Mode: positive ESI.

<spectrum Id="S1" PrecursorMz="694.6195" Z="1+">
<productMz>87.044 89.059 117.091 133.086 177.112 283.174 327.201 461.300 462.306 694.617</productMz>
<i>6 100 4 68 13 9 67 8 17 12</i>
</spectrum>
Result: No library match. No confident formula. Low-mass fragments fit 89.059 C4H9O2+, 87.044 C4H7O2+. Commonly read as 89.059 (polyethylene glycol unit), though other structures fit. Retention time: 13.7 min.

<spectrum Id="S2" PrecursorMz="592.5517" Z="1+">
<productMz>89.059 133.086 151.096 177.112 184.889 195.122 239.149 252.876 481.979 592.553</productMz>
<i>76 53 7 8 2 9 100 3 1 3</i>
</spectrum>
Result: Likely formula C34H70O6 ([M+NH4]+, ion C34H74NO6+). Confidence 0.75. Retention time: 13.0 min.
Fragment ions: 151.096 C6H15O4+; 195.122 C8H19O5+; 239.149 C10H23O6+; 592.553 C34H74NO6+ precursor
Possible structures for C34H70O6 [M+NH4]+ (probability): CCCCCCCCCCCCCCCCCCCCCCCCOCCOCCOCCOCCOCCO (in silico): 12%; CCCCCCCCCCCCOCCOCCOCCOCCOCCOCCCCCCCCCCCC: 12%; none of these: 76%

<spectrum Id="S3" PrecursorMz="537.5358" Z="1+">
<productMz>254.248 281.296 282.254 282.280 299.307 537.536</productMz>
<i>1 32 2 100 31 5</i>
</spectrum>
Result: The ion is C34H69N2O2+. Retention time: 13.7 min.

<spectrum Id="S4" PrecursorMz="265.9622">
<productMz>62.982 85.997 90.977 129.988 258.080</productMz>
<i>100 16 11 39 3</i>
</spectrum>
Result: Likely inorganic or metal-containing ion. Confidence 0.80. Retention time: 12.6 min.

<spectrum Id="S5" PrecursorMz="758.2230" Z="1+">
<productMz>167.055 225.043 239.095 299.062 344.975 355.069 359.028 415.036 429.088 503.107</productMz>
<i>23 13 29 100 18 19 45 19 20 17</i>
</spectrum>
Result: Likely siloxane background ion. Confidence 0.95. Retention time: 13.6 min.

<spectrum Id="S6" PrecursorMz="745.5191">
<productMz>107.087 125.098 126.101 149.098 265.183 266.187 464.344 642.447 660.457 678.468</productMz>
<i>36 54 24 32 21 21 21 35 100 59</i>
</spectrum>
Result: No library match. No confident formula. Retention time: 12.6 min.

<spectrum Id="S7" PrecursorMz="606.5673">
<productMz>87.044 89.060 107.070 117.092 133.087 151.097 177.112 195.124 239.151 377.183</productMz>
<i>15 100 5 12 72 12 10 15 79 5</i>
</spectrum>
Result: Best ion formula, uncertain: C35H76NO6+. Confidence 0.67. Retention time: 11.9 min.
Fragment ions: 87.044 C4H7O2+; 107.070 C4H11O3+; 117.092 C6H13O2+; 151.097 C6H15O4+
Possible structures for C35H72O6 [M+NH4]+ (probability): CCCCCCCCCCCCCCCCCCCCCCCCCOCCOCCOCCOCCOCCO (in silico): 17%; none of these: 83%

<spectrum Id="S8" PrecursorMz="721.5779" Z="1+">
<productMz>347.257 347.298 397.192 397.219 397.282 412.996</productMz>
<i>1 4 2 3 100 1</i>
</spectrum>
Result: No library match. Tentative formulas, best first: C39H83N2O5P2+, score 0.09. Retention time: 13.1 min.

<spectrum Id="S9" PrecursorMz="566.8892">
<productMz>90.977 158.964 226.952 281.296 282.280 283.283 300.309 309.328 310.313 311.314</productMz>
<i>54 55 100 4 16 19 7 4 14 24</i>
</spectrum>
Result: Likely salt cluster ion: C8O8F12Na5+. Confidence 0.82. Retention time: 14.0 min.

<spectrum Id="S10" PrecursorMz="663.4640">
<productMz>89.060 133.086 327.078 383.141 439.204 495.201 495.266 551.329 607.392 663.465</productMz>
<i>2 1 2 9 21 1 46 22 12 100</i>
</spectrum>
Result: Best ion formula, uncertain: C33H68NaO11+. Another ion of the same compound would help confirm this. Some main peaks are unassigned, so the spectrum may be mixed. Retention time: 13.5 min.

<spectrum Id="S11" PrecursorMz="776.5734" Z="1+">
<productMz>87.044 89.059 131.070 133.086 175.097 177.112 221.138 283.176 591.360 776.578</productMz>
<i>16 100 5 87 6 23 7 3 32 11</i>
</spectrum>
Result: Best ion formula, uncertain: C38H82NO14+. Likely class: Organooxygen compounds. Confidence 0.50. Retention time: 13.7 min.
Fragment ions: 87.044 C4H7O2+; 89.059 C4H9O2+; 131.070 C6H11O3+; 175.097 C8H15O4+; 177.112 C8H17O4+; 221.138 C10H21O5+; 776.578 C38H82NO14+ precursor
Possible structures for C38H78O14 [M+NH4]+ (probability): CCCCCCCCCCCCOCCOCCOCCOCCOCCOCCOCCOCCOCCOCCOCCOCCOCCO: 42%; none of these: 58%

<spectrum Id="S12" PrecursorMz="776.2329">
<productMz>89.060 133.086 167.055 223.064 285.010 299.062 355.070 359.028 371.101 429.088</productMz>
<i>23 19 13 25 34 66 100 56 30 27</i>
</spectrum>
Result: Likely siloxane background ion. Confidence 0.95. Retention time: 12.8 min.

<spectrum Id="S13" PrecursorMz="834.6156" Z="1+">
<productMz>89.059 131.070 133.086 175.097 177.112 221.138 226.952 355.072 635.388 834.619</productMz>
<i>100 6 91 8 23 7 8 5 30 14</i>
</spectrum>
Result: Likely formula C41H84O15 ([M+NH4]+, ion C41H88NO15+). A better scan would help confirm this. Confidence 0.74. Retention time: 13.5 min.
Fragment ions: 89.059 C4H9O2+; 131.070 C6H11O3+; 175.097 C8H15O4+; 177.112 C8H17O4+; 221.138 C10H21O5+; 355.072 C8H19O15+; 834.619 C41H88NO15+ precursor
Possible structures for C41H84O15 [M+NH4]+ (probability): CCCCCCCCCCCCCOCCOCCOCCOCCOCCOCCOCCOCCOCCOCCOCCOCCOCCOCCO: 35%; CC(C)CCCCCCCCCCOCCOCCOCCOCCOCCOCCOCCOCCOCCOCCOCCOCCOCCOCCO: 3%; none of these: 62%

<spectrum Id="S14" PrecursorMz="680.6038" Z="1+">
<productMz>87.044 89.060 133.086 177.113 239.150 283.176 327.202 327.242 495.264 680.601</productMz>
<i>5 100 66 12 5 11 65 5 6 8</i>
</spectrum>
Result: Likely formula C38H78O8 ([M+NH4]+, ion C38H82NO8+). Confidence 0.79. Retention time: 12.6 min.
Fragment ions: 87.044 C4H7O2+; 283.176 C12H27O7+; 680.601 C38H82NO8+ precursor
Possible structures for C38H78O8 [M+NH4]+ (probability): CCCCCCCCCCCCCCCCCCCCCCCCOCCOCCOCCOCCOCCOCCOCCO (in silico): 17%; none of these: 83%

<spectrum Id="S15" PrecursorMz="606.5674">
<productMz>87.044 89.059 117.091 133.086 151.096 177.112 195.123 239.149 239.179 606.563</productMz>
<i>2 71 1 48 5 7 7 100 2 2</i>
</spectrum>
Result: Best ion formula, uncertain: C35H76NO6+. Confidence 0.67. Retention time: 13.9 min.
Fragment ions: 151.096 C6H15O4+; 195.123 C8H19O5+; 239.149 C10H23O6+; 606.563 C35H76NO6+ precursor
Possible structures for C35H72O6 [M+NH4]+ (probability): CCCCCCCCCCCCCCCCCCCCCCCCCOCCOCCOCCOCCOCCO (in silico): 17%; none of these: 83%

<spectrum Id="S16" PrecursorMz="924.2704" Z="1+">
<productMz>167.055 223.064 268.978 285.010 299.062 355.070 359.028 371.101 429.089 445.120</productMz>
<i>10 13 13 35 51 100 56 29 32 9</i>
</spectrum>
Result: Likely siloxane background ion. Confidence 0.95. Retention time: 12.2 min.

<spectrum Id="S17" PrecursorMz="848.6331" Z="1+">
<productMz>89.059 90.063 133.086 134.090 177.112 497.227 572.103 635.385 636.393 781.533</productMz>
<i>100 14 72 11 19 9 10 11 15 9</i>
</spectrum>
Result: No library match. No confident formula. Low-mass fragments fit 89.059 C4H9O2+. Commonly read as 89.059 (polyethylene glycol unit), though other structures fit. Retention time: 12.4 min.

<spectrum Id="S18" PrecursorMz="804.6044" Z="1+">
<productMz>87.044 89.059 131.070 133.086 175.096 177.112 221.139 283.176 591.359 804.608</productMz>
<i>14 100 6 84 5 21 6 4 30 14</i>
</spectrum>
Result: Best ion formula, uncertain: C40H86NO14+. Confidence 0.50. Retention time: 13.9 min.
Fragment ions: 87.044 C4H7O2+; 89.059 C4H9O2+; 131.070 C6H11O3+; 175.096 C8H15O4+; 177.112 C8H17O4+; 221.139 C10H21O5+; 591.359 C26H55O14+; 804.608 C40H86NO14+ precursor
Possible structures for C40H82O14 [M+NH4]+ (probability): CCCCCCCCCCCCCCOCCOCCOCCOCCOCCOCCOCCOCCOCCOCCOCCOCCOCCO: 42%; none of these: 58%

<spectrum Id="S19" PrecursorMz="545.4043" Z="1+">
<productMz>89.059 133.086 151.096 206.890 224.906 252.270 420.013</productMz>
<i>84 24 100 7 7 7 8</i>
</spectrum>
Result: Likely formula C28H58O8 ([M+Na]+, ion C28H58NaO8+). Another ion of the same compound would help confirm this. Confidence 0.77. Retention time: 12.2 min.
Fragment ions: 151.096 C6H15O4+

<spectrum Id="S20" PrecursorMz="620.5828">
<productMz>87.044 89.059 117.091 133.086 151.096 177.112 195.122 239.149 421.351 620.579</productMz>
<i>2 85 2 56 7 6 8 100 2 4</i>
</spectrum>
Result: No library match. No confident formula. Low-mass fragments fit 151.096 C6H15O4+, 89.059 C4H9O2+. Commonly read as 89.059 (polyethylene glycol unit), though other structures fit. Retention time: 12.8 min.

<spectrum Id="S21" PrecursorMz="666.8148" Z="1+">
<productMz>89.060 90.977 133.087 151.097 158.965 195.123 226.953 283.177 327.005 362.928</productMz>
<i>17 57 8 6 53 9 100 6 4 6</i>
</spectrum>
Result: Likely inorganic or metal-containing ion. Confidence 0.80. Retention time: 14.0 min.

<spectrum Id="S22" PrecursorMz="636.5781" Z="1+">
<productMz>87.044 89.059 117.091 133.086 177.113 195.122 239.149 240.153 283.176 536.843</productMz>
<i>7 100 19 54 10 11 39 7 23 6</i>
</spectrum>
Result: Best ion formula, uncertain: C36H78NO7+. Confidence 0.68. Retention time: 13.7 min.
Fragment ions: 87.044 C4H7O2+; 117.091 C6H13O2+; 195.122 C8H19O5+; 239.149 C10H23O6+; 283.176 C12H27O7+
Possible structures for C36H74O7 [M+NH4]+ (probability): CCCCCCCCCCCCOCCOCCOCCOCCOCCOCCOCCCCCCCCCCCC: 9%; CCCCCCCCCCCCCCCCCCCCCCCCOCCOCCOCCOCCOCCOCCO (in silico): 8%; none of these: 83%

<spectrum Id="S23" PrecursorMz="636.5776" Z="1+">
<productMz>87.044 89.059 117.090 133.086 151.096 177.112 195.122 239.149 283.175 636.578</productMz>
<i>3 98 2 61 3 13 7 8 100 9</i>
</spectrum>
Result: Best ion formula, uncertain: C36H78NO7+. Confidence 0.68. Retention time: 12.7 min.
Fragment ions: 195.122 C8H19O5+; 239.149 C10H23O6+; 283.175 C12H27O7+; 636.578 C36H78NO7+ precursor
Possible structures for C36H74O7 [M+NH4]+ (probability): CCCCCCCCCCCCOCCOCCOCCOCCOCCOCCOCCCCCCCCCCCC: 9%; CCCCCCCCCCCCCCCCCCCCCCCCOCCOCCOCCOCCOCCOCCO (in silico): 8%; none of these: 83%

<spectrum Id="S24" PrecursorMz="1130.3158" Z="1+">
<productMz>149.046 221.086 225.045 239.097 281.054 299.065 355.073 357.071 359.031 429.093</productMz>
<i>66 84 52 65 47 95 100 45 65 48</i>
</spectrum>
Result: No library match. No confident formula. Low-mass fragments fit 149.046 C6H5N4O+. Retention time: 13.5 min.

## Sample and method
Species: Amycolatopsis japonicum
Instrument: Orbitrap ID-X
Preparation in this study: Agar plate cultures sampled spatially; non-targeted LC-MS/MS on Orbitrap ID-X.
Setting: agar plate
Project: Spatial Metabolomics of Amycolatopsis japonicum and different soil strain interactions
